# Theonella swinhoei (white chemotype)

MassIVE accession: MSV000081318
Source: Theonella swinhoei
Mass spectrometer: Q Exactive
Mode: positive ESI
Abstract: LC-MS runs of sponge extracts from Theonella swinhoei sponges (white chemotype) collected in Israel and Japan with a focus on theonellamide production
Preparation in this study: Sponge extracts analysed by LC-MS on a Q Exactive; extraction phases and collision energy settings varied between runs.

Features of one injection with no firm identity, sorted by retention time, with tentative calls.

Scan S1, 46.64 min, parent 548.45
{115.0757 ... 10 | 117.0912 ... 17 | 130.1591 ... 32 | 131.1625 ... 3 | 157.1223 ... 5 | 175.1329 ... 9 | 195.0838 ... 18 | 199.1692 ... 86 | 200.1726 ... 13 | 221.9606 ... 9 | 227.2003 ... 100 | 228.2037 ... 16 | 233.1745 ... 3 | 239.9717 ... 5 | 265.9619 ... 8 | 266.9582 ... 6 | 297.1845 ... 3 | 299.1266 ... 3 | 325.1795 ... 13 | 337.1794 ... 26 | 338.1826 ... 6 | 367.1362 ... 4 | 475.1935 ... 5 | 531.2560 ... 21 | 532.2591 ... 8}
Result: Fragments with one fitting formula: 130.1591 C8H20N+, 115.0757 C6H11O2+. No formula scored well. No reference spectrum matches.

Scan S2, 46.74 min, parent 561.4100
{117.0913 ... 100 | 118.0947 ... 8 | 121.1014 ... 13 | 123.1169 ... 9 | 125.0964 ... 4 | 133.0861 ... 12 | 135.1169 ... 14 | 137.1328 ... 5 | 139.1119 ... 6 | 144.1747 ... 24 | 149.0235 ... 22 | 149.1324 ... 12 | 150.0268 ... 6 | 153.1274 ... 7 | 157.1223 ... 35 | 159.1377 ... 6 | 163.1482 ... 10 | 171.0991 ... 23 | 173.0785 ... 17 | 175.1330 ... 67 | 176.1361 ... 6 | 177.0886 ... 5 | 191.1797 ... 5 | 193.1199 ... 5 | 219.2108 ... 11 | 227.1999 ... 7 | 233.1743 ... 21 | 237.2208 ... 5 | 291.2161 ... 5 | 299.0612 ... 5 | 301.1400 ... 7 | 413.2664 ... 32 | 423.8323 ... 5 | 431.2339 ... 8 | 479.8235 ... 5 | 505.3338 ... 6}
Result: Fragments with one fitting formula: 163.1482 C12H19+, 144.1747 C9H22N+, 137.1328 C10H17+, 135.1169 C10H15+, 123.1169 C9H15+, 121.1014 C9H13+, 117.0913 C6H13O2+. No formula scored well. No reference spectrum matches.

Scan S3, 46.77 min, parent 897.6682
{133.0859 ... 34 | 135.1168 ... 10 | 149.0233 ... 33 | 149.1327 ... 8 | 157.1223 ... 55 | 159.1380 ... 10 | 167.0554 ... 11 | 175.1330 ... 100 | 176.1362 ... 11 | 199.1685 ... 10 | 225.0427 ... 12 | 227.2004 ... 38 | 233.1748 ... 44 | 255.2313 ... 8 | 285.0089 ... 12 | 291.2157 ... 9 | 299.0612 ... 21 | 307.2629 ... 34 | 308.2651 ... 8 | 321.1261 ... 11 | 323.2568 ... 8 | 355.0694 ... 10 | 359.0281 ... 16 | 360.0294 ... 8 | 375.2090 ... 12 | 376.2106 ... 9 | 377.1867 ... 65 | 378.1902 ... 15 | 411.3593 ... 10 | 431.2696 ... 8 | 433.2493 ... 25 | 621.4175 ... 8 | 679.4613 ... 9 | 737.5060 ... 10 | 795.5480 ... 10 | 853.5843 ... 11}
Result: Fragments with one fitting formula: 149.1327 C11H17+, 135.1168 C10H15+. No formula scored well. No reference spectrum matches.

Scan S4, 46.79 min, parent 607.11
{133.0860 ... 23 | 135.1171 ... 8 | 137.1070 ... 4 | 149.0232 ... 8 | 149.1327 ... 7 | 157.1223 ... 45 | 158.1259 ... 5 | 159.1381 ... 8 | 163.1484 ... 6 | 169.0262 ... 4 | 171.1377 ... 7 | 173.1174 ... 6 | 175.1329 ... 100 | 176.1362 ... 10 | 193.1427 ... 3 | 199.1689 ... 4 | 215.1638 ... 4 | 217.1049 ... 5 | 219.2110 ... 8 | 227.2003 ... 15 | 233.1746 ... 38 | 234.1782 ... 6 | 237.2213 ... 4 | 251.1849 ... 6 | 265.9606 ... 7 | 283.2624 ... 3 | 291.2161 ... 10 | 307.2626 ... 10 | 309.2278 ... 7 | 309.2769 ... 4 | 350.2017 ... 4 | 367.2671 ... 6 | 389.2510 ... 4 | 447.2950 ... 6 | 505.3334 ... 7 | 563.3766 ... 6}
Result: Fragments with one fitting formula: 163.1484 C12H19+, 149.1327 C11H17+, 135.1171 C10H15+. No formula scored well. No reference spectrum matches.

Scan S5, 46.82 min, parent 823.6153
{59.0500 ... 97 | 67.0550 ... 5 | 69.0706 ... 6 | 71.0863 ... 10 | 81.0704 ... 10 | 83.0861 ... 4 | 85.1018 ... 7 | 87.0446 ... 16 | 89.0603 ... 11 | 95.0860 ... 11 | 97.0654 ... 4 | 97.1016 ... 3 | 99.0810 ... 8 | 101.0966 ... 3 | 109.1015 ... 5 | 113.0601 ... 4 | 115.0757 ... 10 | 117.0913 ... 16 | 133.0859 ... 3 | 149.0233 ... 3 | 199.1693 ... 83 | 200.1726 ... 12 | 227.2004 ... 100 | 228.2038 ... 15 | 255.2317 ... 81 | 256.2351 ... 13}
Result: Fragments with one fitting formula: 117.0913 C6H13O2+, 115.0757 C6H11O2+, 109.1015 C8H13+, 99.0810 C6H11O+, 95.0860 C7H11+, 89.0603 C4H9O2+, 87.0446 C4H7O2+, 85.1018 C6H13+, 81.0704 C6H9+, 71.0863 C5H11+, 69.0706 C5H9+, 59.0500 C3H7O+. No formula scored well. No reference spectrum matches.

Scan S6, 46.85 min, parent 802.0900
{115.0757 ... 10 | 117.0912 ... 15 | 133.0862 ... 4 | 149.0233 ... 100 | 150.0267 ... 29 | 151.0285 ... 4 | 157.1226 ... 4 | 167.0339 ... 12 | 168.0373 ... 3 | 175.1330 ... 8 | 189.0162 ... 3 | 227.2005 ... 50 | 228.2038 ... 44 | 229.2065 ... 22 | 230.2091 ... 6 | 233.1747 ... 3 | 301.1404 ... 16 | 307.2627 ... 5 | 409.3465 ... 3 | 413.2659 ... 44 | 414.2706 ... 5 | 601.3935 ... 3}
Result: Fragments with one fitting formula: 117.0912 C6H13O2+, 115.0757 C6H11O2+. No formula scored well. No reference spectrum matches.

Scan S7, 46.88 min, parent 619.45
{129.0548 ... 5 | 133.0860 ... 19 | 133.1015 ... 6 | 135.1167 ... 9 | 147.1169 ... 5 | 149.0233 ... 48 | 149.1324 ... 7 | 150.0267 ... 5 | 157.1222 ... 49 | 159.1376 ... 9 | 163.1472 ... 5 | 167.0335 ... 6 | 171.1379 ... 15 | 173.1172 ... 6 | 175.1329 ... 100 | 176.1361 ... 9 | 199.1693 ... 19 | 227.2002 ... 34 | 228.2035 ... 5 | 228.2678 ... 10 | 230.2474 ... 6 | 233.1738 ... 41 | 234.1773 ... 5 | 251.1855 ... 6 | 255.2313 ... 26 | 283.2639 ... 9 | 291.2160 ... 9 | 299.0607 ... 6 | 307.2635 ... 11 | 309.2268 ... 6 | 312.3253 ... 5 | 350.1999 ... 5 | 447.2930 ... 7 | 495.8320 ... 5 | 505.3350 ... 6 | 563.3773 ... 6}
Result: Fragments with one fitting formula: 149.1324 C11H17+, 147.1169 C11H15+, 135.1167 C10H15+. No formula scored well. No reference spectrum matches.

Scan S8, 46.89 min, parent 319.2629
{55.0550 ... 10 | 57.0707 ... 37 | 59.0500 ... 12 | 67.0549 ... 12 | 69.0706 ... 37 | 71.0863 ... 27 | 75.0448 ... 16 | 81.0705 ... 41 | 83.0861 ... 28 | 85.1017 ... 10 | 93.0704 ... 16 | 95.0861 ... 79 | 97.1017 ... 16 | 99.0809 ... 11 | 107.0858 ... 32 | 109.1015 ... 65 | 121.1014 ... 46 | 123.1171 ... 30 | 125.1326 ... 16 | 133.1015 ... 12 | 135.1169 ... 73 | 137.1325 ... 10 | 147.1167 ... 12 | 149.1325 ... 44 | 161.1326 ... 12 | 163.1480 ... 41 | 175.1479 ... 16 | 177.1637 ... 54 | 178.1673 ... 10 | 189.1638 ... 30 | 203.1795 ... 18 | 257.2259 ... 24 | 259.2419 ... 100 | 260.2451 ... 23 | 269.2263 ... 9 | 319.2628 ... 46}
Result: Fragments with one fitting formula: 161.1326 C12H17+, 149.1325 C11H17+, 137.1325 C10H17+, 135.1169 C10H15+, 125.1326 C9H17+, 123.1171 C9H15+, 121.1014 C9H13+, 109.1015 C8H13+, 107.0858 C8H11+, 99.0809 C6H11O+, 97.1017 C7H13+, 95.0861 C7H11+, 93.0704 C7H9+, 85.1017 C6H13+, 83.0861 C6H11+, 81.0705 C6H9+, 75.0448 C3H7O2+, 71.0863 C5H11+, 69.0706 C5H9+, 67.0549 C5H7+, 59.0500 C3H7O+, 57.0707 C4H9+, 55.0550 C4H7+. No formula scored well. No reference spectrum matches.
